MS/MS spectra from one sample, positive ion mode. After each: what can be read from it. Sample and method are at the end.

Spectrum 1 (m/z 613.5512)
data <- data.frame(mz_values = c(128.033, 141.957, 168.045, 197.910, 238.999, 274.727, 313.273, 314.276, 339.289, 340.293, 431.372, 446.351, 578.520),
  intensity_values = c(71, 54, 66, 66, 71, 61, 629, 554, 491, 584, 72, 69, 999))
Peaks explained: 339.289 C21H39O3+, 313.273 C19H37O3+. C36H73N2O5+; most likely C36H69NO5 as [M+NH4]+. No structure assigned.

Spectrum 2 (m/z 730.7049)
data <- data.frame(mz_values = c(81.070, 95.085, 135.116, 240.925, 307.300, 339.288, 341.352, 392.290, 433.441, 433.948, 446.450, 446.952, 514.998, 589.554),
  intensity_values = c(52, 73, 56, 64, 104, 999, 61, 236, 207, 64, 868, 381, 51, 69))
Unassigned.

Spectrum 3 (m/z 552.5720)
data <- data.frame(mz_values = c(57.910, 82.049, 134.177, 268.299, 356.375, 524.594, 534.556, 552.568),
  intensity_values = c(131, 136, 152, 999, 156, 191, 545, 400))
Composition C36H74NO2+; not identified further.

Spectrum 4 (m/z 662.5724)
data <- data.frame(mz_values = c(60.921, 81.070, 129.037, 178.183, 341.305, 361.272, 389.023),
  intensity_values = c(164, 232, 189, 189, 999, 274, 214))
Main product ions: 361.272 C23H37O3+, 341.305 C21H41O3+, 81.070 C6H9+. C41H76NO5+; most likely C41H72O5 as [M+NH4]+. No structure assigned. Class: Glycerolipids. Estimated probability 0.85.

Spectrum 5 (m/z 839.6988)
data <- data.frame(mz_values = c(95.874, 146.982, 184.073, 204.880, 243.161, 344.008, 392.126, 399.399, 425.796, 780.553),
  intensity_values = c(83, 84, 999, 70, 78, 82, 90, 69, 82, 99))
C49H96N2O6P+; most likely C49H95N2O6P as [M+H]+. No structure assigned. Estimated probability 0.80.

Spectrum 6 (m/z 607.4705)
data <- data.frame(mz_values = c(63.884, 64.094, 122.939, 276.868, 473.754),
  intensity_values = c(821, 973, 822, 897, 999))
Composition C35H68KO5+; not identified further. Another ion of the same compound would help confirm this. Some main peaks are unassigned, so the spectrum may be mixed.

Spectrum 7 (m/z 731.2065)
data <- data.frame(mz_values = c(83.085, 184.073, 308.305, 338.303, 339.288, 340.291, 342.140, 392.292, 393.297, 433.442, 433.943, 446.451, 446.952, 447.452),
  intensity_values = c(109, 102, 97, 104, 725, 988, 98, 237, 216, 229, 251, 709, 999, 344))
Unassigned.

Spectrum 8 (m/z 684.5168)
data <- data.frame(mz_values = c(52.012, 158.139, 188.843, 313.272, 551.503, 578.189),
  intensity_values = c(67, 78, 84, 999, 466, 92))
Ion formula probably C35H75NO9P+.

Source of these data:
Sample origin: Homo sapiens
MS platform: Thermo Q Exactive Orbitrap
Preparation in this study: Monophasic extraction of cell plates with butanol-methanol 1:1; reversed-phase Acquity CSH C18 (100 x 2.1 mm, 1.7 um) on Q Exactive Orbitrap, positive mode.
Sample: material: prostate cancer cells; genotype: empty vector control; strain: CWR22res; extract: butanol-methanol 1:1; chromatography: Reversed phase; Acquity CSH C18 (100 x 2.1mm, 1.7um)
Title: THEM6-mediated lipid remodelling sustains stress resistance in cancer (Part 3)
